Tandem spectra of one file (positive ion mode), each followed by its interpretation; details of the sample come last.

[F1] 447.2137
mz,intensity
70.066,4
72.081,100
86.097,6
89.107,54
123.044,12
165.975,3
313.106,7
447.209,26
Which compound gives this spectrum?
Low-mass fragments fit 123.044 C7H7O2+, 89.107 C4H13N2+, 86.097 C5H12N+, 72.081 C4H10N+. Ranked ion formulas (unconfirmed): C23H31N2O7+, score 0.13. It comes off at 2.8 min.

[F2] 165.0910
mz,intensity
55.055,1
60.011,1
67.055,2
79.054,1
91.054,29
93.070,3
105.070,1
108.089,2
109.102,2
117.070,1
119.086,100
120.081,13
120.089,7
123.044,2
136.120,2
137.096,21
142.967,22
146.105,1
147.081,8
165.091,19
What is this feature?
Neutral losses: CO to 137.096, CH2O2 to 119.086. Ranked ion formulas (unconfirmed): C10H13O2+, score 0.93. Assuming C10H13O2+: assigned ions: 147.081 C10H11O+, 137.096 C9H13O+, 119.086 C9H11+, 91.054 C7H7+. It comes off at 2.7 min.

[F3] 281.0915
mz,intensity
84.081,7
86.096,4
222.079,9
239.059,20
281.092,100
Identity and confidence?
Ion C16H13N2O3+, likely [M+H]+ of C16H12N2O3; structure open. It comes off at 2.7 min.

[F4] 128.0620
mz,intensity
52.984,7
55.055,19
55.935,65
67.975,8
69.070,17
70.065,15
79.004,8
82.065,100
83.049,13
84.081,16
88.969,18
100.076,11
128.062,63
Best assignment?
Likely inorganic or metal-containing ion. A better scan would help confirm this. Estimated probability 0.78. It comes off at 2.9 min.

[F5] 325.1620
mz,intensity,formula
78.018,2,
84.081,3,
87.924,2,
111.132,2,
114.066,3,
259.712,2,
263.161,100,C14H24NaO3+ (loss of CH2O3)
264.165,11,
284.091,2,
307.150,24,C15H24NaO5+ (loss of H2O)
308.091,8,
325.162,31,C15H26NaO6+ (precursor)
Best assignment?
Ion C15H26NaO6+, likely [M+Na]+ of C15H26O6; structure open. A better scan would help confirm this. Estimated probability 0.77. It comes off at 2.9 min.

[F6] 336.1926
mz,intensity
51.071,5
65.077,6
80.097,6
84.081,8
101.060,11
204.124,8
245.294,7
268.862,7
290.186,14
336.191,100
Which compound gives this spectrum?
Best ion formula, uncertain: C17H26N3O4+. A better scan would help confirm this. It comes off at 2.9 min.

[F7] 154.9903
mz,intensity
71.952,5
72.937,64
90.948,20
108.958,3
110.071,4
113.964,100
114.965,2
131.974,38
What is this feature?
Likely inorganic or metal-containing ion. Estimated probability 0.80. It comes off at 2.8 min.

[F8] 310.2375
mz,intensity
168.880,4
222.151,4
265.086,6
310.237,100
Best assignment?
Best ion formula, uncertain: C18H32NO3+. A better scan would help confirm this. It comes off at 2.8 min.

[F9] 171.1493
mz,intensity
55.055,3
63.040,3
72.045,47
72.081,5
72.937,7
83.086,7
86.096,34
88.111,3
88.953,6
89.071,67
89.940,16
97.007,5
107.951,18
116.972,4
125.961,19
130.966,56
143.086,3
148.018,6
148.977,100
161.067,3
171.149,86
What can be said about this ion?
Best ion formula, uncertain: C9H19N2O+. It comes off at 2.8 min.

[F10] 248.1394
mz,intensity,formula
55.055,10,C4H7+ (loss of C9H11N3O2)
83.049,6,C5H7O+ (loss of C8H11N3O)
84.081,4,C5H10N+ (loss of C8H8N2O2)
101.060,21,C5H9O2+ (loss of C8H9N3)
145.126,5,
148.112,70,C10H14N+ (loss of C3H4N2O2)
185.107,16,C12H13N2+ (loss of CH5NO2)
202.133,5,C12H16N3+ (loss of CH2O2)
212.117,16,C13H14N3+ (loss of 2 H2O)
230.128,100,C13H16N3O+ (loss of H2O)
248.139,100,C13H18N3O2+ (precursor)
Annotation?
Best ion formula, uncertain: C13H18N3O2+. A better scan would help confirm this. Estimated probability 0.79. It comes off at 2.8 min.

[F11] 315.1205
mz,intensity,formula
80.015,5,
82.065,9,
83.050,6,C5H7O+
84.081,9,
110.060,39,
116.035,10,
123.044,39,C7H7O2+ (loss of C11H12O3)
128.070,100,
145.065,13,C10H9O+ (loss of C8H10O4)
149.059,59,C9H9O2+ (loss of C9H10O3)
160.060,43,
187.075,30,C12H11O2+ (loss of C6H8O3)
188.057,10,
205.087,25,C12H13O3+ (loss of C6H6O2)
265.893,6,
268.189,8,
279.101,65,C18H15O3+ (loss of 2 H2O)
297.111,62,C18H17O4+ (loss of H2O)
298.119,6,
315.118,11,
What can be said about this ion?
Ion C18H19O5+, likely [M+H]+ of C18H18O5; structure open. Estimated probability 0.72. It comes off at 2.7 min.
Candidates for C18H18O5 [M+H]+, with the chance of each: 4-Hydroxyenterolactone, O=C1OCC(Cc2cccc(O)c2)C1Cc1ccc(O)c(O)c1, p=0.14; 4'-Hydroxyenterolactone, O=C1OCC(Cc2ccc(O)c(O)c2)C1Cc1cccc(O)c1, p=0.11; 5-Hydroxyenterolactone, O=C1OCC(Cc2cccc(O)c2)C1Cc1cc(O)cc(O)c1, p=0.05; 2'-Hydroxyenterolactone, O=C1OCC(Cc2cccc(O)c2O)C1Cc1cccc(O)c1, p=0.05; 2-Hydroxyenterolactone, O=C1OCC(Cc2cccc(O)c2)C1Cc1cccc(O)c1O, p=0.04; other, p=0.61

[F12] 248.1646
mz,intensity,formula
55.055,17,C4H7+ (loss of C11H15NO2)
58.997,4,
81.021,4,
83.049,4,C5H7O+ (loss of C10H15NO)
84.960,5,
101.060,23,C5H9O2+ (loss of C10H13N)
148.086,6,
148.112,72,C10H14N+ (loss of C5H8O2)
212.118,20,
230.129,61,C15H18O2+•
248.165,100,C15H22NO2+ (precursor)
Which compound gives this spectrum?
Best ion formula, uncertain: C15H22NO2+. Estimated probability 0.73. It comes off at 2.8 min.

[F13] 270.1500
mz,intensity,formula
54.031,3,
55.055,15,C4H7+
83.049,5,C5H7O+ (loss of C12H13NO)
101.060,17,C5H9O2+ (loss of C12H11N)
106.917,3,
170.096,63,C12H12N+ (loss of C5H8O2)
188.070,15,C11H10NO2+ (loss of C6H10)
204.102,20,C12H14NO2+ (loss of C5H6)
270.149,100,C17H20NO2+ (precursor)
What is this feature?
Ion C17H20NO2+, likely [M]+ of C17H20NO2; structure open. Estimated probability 0.76. It comes off at 2.8 min.
Candidates for C17H20NO2 [M]+, with the chance of each: O=C(O)CCCC[n+]1ccc(Cc2ccccc2)cc1 (in silico), p=0.09; O=C(O)CCCC[n+]1cccc(Cc2ccccc2)c1 (in silico), p=0.08; other, p=0.83

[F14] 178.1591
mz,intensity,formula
53.060,1,
58.065,2,C3H8N+ (loss of C9H12)
82.914,1,
91.054,2,C7H7+ (loss of C5H13N)
93.070,2,C7H9+ (loss of C5H11N)
95.085,1,C7H11+ (loss of C5H9N)
107.085,3,C8H11+ (loss of C4H9N)
118.037,1,
119.049,6,
119.085,1,C9H11+ (loss of C3H9N)
121.031,1,
121.101,4,C9H13+ (loss of C3H7N)
133.101,1,C10H13+ (loss of C2H7N)
134.096,1,C9H12N+ (loss of C3H8)
135.116,1,C10H15+ (loss of C2H5N)
137.060,1,
145.028,1,
146.031,3,
151.113,1,
155.974,1,
178.159,100,C12H20N+ (precursor)
Identity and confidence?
Best ion formula, uncertain: C12H20N+. Estimated probability 0.89. It comes off at 2.9 min.

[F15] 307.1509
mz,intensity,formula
69.915,6,
263.162,39,C14H24NaO3+ (loss of CO2)
307.152,100,C15H24NaO5+ (precursor)
What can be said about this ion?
Best ion formula, uncertain: C15H24NaO5+. This ion alone may not settle the call. Estimated probability 0.89. It comes off at 2.9 min.

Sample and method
Species: Rattus norvegicus
Mass spectrometer: Q Exactive
Method: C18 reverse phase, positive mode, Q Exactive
Material: cecum
Setting: site MI
Extract: 50% MeOH
Study: CMI - SEED - Cecum Metabolomics
Repository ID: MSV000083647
